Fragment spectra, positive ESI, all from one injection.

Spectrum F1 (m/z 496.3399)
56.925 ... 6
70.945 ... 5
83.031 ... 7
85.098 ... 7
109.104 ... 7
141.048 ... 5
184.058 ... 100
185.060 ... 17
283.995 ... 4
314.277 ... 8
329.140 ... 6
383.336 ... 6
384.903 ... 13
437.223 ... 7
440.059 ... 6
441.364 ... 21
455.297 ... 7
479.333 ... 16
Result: Best ion formula, uncertain: C24H51NO7P+. RT 45.9 min.

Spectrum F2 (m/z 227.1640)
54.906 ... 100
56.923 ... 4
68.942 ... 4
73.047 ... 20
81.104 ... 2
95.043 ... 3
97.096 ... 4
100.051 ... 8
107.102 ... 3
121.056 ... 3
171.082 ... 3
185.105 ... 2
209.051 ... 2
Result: Best ion formula, uncertain: C13H23O3+. The call may need more than this one scan. Some main peaks are unassigned, so the spectrum may be mixed. RT 45.9 min.

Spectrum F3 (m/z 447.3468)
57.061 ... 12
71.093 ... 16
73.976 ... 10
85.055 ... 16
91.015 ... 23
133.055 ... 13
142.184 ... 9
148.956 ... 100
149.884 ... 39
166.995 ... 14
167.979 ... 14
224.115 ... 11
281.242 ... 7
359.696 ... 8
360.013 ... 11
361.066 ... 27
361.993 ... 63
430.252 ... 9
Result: Best ion formula, uncertain: C28H47O4+. Some main peaks are unassigned, so the spectrum may be mixed. RT 45.9 min.

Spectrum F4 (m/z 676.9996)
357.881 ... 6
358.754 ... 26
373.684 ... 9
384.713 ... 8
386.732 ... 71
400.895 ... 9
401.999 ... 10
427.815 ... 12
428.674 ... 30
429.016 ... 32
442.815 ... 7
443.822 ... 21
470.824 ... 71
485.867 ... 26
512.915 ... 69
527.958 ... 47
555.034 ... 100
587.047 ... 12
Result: Reads as inorganic or metal-containing ion. Estimated probability 0.65. RT 45.9 min.

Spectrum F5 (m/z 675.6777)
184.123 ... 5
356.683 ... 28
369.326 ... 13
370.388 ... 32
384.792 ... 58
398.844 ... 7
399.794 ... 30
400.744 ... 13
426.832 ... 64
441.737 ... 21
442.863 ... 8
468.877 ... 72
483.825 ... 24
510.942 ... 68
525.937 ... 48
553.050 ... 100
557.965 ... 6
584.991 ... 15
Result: Reads as inorganic or metal-containing ion. Estimated probability 0.65. RT 45.9 min.

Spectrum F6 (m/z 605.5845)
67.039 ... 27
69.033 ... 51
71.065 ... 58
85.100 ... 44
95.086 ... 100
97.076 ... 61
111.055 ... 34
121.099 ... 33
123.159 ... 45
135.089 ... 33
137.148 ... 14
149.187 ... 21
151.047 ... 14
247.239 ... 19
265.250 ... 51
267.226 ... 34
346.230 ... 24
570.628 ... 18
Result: Not annotated. RT 45.9 min.

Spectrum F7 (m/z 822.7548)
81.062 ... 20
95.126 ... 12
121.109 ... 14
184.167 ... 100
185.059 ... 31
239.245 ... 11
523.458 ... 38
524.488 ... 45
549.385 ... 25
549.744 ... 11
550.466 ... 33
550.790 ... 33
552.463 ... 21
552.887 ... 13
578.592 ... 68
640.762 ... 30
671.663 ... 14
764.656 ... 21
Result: Best ion formula, uncertain: C51H100NO6+. Some main peaks are unassigned, so the spectrum may be mixed. RT 45.9 min.

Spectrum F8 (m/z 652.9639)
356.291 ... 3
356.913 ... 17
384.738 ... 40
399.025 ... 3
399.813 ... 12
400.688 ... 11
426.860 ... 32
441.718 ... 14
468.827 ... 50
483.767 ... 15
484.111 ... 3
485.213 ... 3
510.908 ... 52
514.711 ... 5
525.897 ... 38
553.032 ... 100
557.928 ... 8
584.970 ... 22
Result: Reads as inorganic or metal-containing ion. Estimated probability 0.65. RT 45.9 min.

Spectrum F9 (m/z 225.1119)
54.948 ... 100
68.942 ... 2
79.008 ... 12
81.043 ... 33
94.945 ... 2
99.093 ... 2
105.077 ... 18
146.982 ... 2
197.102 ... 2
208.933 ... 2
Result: Composition C12H17O4+; not identified further. This scan alone may not settle the call. Some main peaks are unassigned, so the spectrum may be mixed. RT 45.9 min.

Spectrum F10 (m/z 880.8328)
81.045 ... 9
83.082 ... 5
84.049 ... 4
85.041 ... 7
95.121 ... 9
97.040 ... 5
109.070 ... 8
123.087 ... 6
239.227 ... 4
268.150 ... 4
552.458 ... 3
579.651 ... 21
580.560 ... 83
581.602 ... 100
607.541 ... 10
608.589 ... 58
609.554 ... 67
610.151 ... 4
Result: Best ion formula, uncertain: C55H110NO6+. Some main peaks are unassigned, so the spectrum may be mixed. RT 45.9 min.

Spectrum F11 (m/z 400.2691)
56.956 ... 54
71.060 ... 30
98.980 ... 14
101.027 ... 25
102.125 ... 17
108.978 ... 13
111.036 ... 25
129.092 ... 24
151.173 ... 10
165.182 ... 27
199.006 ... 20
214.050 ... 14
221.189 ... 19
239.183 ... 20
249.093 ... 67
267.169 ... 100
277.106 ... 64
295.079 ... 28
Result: Best ion formula, uncertain: C21H38NO6+. Some main peaks are unassigned, so the spectrum may be mixed. RT 45.9 min.

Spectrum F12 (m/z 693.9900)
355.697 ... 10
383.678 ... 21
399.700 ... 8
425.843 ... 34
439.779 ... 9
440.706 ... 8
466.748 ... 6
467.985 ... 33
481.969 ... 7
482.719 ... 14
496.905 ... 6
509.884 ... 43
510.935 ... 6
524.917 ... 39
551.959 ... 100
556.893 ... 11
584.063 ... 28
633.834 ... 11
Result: Reads as inorganic or metal-containing ion. Estimated probability 0.65. RT 45.9 min.

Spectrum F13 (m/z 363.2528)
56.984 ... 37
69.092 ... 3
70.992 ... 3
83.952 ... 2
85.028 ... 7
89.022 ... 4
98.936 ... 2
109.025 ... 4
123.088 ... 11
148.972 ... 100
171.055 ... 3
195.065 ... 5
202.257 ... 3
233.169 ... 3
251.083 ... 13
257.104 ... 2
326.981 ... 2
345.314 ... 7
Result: Best ion formula, uncertain: C22H35O4+. Some main peaks are unassigned, so the spectrum may be mixed. RT 45.9 min.

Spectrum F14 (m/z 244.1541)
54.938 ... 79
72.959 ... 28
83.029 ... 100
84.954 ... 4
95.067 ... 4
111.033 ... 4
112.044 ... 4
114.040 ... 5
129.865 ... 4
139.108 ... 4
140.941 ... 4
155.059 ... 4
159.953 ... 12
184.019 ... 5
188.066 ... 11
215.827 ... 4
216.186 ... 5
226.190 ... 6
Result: Composition C12H22NO4+; not identified further. This scan alone may not settle the call. Some main peaks are unassigned, so the spectrum may be mixed. RT 45.9 min.

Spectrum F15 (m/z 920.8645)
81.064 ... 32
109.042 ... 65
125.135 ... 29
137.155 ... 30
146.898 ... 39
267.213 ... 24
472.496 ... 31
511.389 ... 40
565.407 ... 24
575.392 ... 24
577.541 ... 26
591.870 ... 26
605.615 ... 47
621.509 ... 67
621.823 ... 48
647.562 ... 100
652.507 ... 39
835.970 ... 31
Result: Best ion formula, uncertain: C58H114NO6+. Some main peaks are unassigned, so the spectrum may be mixed. RT 45.9 min.

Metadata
Source: Homo sapiens
Mass spectrometer: Orbitrap Eclipse
Study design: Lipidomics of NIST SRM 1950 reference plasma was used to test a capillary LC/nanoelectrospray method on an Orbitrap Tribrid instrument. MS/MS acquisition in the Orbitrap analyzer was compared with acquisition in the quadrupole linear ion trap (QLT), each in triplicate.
Method: MS/MS in quadrupole linear ion trap
Material: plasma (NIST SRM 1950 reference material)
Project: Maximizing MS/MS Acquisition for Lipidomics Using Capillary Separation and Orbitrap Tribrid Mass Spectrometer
